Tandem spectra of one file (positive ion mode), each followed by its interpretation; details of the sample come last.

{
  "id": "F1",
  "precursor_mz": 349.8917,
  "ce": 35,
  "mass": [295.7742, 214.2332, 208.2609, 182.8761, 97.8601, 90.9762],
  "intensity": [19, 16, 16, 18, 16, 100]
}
Reads as inorganic or metal-containing ion. (p = 0.65). It comes off at 8.8 min.

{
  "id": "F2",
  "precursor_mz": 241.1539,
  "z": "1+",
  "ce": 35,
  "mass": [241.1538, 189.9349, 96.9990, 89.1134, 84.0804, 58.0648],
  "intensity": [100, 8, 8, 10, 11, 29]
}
Tentative composition C12H21N2O3+. (p = 0.88). It comes off at 8.8 min.
Annotated peaks: 241.1538 C12H21N2O3+ (precursor) | 84.0804 C5H10N+ (C7H11NO3 lost) | 58.0648 C3H8N+ (C9H13NO3 lost)

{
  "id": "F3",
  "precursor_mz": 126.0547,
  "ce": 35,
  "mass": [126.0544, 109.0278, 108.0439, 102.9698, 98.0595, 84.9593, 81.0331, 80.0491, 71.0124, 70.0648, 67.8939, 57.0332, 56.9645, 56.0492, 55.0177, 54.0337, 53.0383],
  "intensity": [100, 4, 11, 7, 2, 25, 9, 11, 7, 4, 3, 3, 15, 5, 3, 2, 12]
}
The ion is C6H8NO2+. May be an in-source fragment. (p = 0.98). It comes off at 8.9 min.
Annotated peaks: 126.0544 C6H8NO2+ (precursor) | 109.0278 C6H5O2+ (NH3 lost) | 108.0439 C6H6NO+ (H2O lost) | 98.0595 C5H8NO+ (CO lost) | 81.0331 C5H5O+ (CH3NO lost) | 80.0491 C5H6N+ (CH2O2 lost) | 71.0124 C3H3O2+ (C3H5N lost) | 70.0648 C4H8N+ (C2O2 lost) | 57.0332 C3H5O+ (C3H3NO lost) | 56.0492 C3H6N+ (C3H2O2 lost) | 55.0177 C3H3O+ (C3H5NO lost) | 54.0337 C3H4N+ (C3H4O2 lost) | 53.0383 C4H5+ (C2H3NO2 lost)

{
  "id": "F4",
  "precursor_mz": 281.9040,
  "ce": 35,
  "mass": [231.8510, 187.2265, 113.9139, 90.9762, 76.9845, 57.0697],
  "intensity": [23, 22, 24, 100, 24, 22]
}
Reads as inorganic or metal-containing ion. (p = 0.65). It comes off at 8.9 min.

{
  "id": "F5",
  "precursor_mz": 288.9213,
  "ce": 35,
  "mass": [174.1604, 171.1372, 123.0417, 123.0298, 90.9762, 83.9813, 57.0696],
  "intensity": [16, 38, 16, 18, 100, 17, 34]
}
No formula scored well. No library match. It comes off at 8.9 min.

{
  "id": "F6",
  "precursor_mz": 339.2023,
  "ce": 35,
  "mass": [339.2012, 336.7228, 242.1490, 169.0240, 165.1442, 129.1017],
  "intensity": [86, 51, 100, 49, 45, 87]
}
Ion C16H27N4O4+, likely [M+H]+ of C16H26N4O4; structure open. Class: Carboxylic acids and derivatives. A better scan would help confirm this. (p = 0.87). It comes off at 8.9 min.
Annotated peaks: 339.2012 C16H27N4O4+ (precursor) | 242.1490 C11H20N3O3+ (C5H7NO lost) | 169.0240 C6H5N2O4+ (C10H22N2 lost) | 129.1017 C6H13N2O+

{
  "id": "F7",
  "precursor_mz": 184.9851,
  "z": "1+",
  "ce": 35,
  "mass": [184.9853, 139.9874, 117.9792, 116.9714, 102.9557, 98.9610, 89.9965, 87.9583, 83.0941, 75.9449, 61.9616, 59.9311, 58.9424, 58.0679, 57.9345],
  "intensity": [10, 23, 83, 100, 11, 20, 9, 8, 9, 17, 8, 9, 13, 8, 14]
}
Reads as inorganic or metal-containing ion. (p = 0.80). It comes off at 8.9 min.

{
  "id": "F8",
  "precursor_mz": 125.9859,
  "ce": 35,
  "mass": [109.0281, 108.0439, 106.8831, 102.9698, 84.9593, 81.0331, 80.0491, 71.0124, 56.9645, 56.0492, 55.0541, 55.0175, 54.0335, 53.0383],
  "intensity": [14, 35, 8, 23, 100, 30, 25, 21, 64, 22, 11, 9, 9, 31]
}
No formula scored well. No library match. The spectrum may be mixed. It comes off at 8.9 min.

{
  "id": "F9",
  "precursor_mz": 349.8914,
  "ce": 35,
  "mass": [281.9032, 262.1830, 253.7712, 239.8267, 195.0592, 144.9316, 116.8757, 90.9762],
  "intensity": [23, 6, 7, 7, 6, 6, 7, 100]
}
Reads as inorganic or metal-containing ion. (p = 0.65). It comes off at 8.9 min.

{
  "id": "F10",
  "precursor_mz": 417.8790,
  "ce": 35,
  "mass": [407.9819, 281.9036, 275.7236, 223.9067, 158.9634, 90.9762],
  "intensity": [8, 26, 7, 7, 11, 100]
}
Reads as inorganic or metal-containing ion. A better scan would help confirm this. (p = 0.78). It comes off at 8.9 min.

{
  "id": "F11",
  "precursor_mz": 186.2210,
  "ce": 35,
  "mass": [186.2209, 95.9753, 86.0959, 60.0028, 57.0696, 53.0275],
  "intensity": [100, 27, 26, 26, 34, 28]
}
The ion is C12H28N+. It comes off at 8.9 min.

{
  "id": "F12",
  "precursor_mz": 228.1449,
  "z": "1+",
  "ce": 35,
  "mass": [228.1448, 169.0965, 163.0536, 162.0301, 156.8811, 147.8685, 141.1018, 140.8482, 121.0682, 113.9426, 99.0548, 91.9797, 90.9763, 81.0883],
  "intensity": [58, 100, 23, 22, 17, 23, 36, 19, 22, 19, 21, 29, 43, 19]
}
The ion is C9H18N5O2+. A better scan would help confirm this. The spectrum may be mixed. It comes off at 8.9 min.

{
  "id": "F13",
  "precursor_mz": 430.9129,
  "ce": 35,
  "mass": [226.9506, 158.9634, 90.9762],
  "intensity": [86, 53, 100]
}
Probably not a sample metabolite as such: salt cluster ion, C6H6O12Na7+. (p = 0.84). It comes off at 8.9 min.

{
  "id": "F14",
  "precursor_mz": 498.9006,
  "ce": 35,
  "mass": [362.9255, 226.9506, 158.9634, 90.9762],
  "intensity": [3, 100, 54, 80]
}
Probably not a sample metabolite as such: salt cluster ion, C7H3O10F6Na6+. (p = 0.96). It comes off at 8.9 min.

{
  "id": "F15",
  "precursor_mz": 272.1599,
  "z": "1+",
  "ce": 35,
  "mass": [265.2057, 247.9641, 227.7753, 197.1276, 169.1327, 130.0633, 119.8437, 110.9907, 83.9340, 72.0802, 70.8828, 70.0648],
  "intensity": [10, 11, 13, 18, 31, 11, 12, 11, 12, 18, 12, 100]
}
Tentative composition C12H22N3O4+. A better scan would help confirm this. (p = 0.83). It comes off at 8.9 min.
Annotated peaks: 197.1276 C10H17N2O2+ (C2H5NO2 lost) | 169.1327 C9H17N2O+ (C3H5NO3 lost) | 72.0802 C4H10N+ | 70.0648 C4H8N+
Ranked candidates for C12H21N3O4 [M+H]+: Pro-Val-Gly, CC(C)C(NC(=O)C1CCCN1)C(=O)NCC(=O)O 0.14 | Val-Pro-Gly, CC(C)C(N)C(=O)N1CCCC1C(=O)NCC(=O)O 0.10 | not listed 0.76

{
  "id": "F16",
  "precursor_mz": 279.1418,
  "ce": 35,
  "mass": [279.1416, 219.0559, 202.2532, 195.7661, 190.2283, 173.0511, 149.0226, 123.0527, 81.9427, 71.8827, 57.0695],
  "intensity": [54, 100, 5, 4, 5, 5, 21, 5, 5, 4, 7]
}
The ion is C11H20N4NaO3+. This ion alone may not settle the call. The spectrum may be mixed. It comes off at 8.9 min.

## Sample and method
Mass spectrometer: Obitrap ID-X Tribrid
Method: HILIC, positive ESI, metabolomics
Run type: pooled QC
Sample: material: Bone
Title: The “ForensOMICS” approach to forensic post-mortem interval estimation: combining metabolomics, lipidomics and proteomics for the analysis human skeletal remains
